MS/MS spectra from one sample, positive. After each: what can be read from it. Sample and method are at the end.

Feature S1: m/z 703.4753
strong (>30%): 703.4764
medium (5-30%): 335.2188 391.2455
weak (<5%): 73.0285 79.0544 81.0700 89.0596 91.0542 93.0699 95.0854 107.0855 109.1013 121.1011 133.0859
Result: Ion formula probably C39H68NaO9+. RT 812 s.
Annotated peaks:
- 73.0285: C3H5O2+
- 79.0544: C6H7+
- 81.0700: C6H9+
- 91.0542: C7H7+
- 93.0699: C7H9+
- 95.0854: C7H11+
- 107.0855: C8H11+
- 109.1013: C8H13+
- 121.1011: C9H13+
- 335.2188: C18H32NaO4+
- 391.2455: C21H36NaO5+
- 703.4764: precursor

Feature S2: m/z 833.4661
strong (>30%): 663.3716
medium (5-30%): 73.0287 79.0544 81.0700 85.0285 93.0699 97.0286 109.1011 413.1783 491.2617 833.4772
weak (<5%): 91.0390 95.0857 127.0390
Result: By mass alone: 109.1011 C8H13+, 97.0286 C5H5O2+, 93.0699 C7H9+, 85.0285 C4H5O2+, 81.0700 C6H9+, 79.0544 C6H7+, 73.0287 C3H5O2+. No formula scored well. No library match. RT 818 s.

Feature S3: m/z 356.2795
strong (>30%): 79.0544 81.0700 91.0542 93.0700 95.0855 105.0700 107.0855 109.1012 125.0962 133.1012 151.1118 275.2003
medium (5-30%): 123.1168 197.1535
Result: A weak lead: FA 18:3;O2 ethyl ester, C20H34O4, [M+NH4]+. (p = 0.50). RT 811 s.
Annotated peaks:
- 79.0544: C6H7+
- 81.0700: C6H9+
- 91.0542: C7H7+
- 93.0700: C7H9+
- 95.0855: C7H11+
- 105.0700: C8H9+
- 107.0855: C8H11+
- 109.1012: C8H13+
- 123.1168: C9H15+
- 125.0962: C8H13O+
- 133.1012: C10H13+
- 151.1118: C10H15O+
- 197.1535: C12H21O2+ loss of C8H17NO2
- 275.2003: C18H27O2+ loss of C2H11NO2

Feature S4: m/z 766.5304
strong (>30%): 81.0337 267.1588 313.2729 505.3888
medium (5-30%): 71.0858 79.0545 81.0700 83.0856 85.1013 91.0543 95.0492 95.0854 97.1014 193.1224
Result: By mass alone: 97.1014 C7H13+, 95.0854 C7H11+, 95.0492 C6H7O+, 91.0543 C7H7+, 85.1013 C6H13+, 83.0856 C6H11+, 81.0700 C6H9+, 81.0337 C5H5O+, 79.0545 C6H7+, 71.0858 C5H11+. No formula scored well. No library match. RT 861 s.

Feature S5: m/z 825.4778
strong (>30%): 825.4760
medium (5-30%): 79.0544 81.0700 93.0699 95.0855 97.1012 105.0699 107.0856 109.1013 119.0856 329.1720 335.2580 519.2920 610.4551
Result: Ion formula probably C44H76KNaO8P+. This ion alone may not settle the call. (p = 0.74). RT 819 s.
Annotated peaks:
- 79.0544: C6H7+
- 81.0700: C6H9+
- 93.0699: C7H9+
- 95.0855: C7H11+
- 97.1012: C7H13+
- 105.0699: C8H9+
- 107.0856: C8H11+
- 109.1013: C8H13+
- 119.0856: C9H11+
- 335.2580: C21H35O3+
- 825.4760: precursor

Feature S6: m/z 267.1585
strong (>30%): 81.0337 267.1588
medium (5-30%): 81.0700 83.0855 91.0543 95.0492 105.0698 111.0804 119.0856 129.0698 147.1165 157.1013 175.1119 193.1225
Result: Ion C15H23O4+, likely [M+H]+ of C15H22O4; structure open. (p = 0.74). RT 859 s.
Annotated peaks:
- 81.0337: C5H5O+ loss of C10H18O3
- 81.0700: C6H9+ loss of C9H14O4
- 83.0855: C6H11+ loss of C9H12O4
- 91.0543: C7H7+ loss of C8H16O4
- 95.0492: C6H7O+ loss of C9H16O3
- 105.0698: C8H9+ loss of C7H14O4
- 111.0804: C7H11O+ loss of C8H12O3
- 119.0856: C9H11+ loss of C6H12O4
- 129.0698: C10H9+ loss of C5H14O4
- 147.1165: C11H15+ loss of C4H8O4
- 157.1013: C12H13+ loss of C3H10O4
- 175.1119: C12H15O+ loss of C3H8O3
- 193.1225: C12H17O2+ loss of C3H6O2
- 267.1588: precursor
Candidates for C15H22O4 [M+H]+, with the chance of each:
- O=C(CCCCCCCc1ccco1)OCC1CO1 (in silico) (0.14)
- other (0.86)

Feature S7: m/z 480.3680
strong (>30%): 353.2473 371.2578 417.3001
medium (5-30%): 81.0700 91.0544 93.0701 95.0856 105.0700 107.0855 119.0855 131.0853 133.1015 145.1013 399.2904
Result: Ion C28H50NO5+, likely [M+NH4]+ of C28H46O5; structure open. (p = 0.84). RT 857 s.
Annotated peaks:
- 81.0700: C6H9+
- 91.0544: C7H7+
- 93.0701: C7H9+
- 95.0856: C7H11+
- 105.0700: C8H9+
- 107.0855: C8H11+
- 119.0855: C9H11+
- 131.0853: C10H11+
- 133.1015: C10H13+
- 145.1013: C11H13+
- 399.2904: C26H39O3+ loss of C2H11NO2
- 417.3001: C26H41O4+ loss of C2H9NO

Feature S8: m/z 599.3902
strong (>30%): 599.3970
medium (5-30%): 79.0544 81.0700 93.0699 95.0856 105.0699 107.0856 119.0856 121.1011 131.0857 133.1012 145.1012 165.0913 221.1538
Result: By mass alone: 165.0913 C10H13O2+, 145.1012 C11H13+, 133.1012 C10H13+, 131.0857 C10H11+, 121.1011 C9H13+, 119.0856 C9H11+, 107.0856 C8H11+, 105.0699 C8H9+, 95.0856 C7H11+, 93.0699 C7H9+, 81.0700 C6H9+, 79.0544 C6H7+. No formula scored well. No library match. RT 818 s.

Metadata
Organism or sample type: Solanum lycopersicum
Mass spectrometer: Q Exactive
Preparation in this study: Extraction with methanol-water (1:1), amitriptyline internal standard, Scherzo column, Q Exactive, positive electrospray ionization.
Extract: methanol-water (1:1)
Material: Leaves
Method: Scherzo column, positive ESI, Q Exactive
Title: Tomato Endophyte Positive Mode
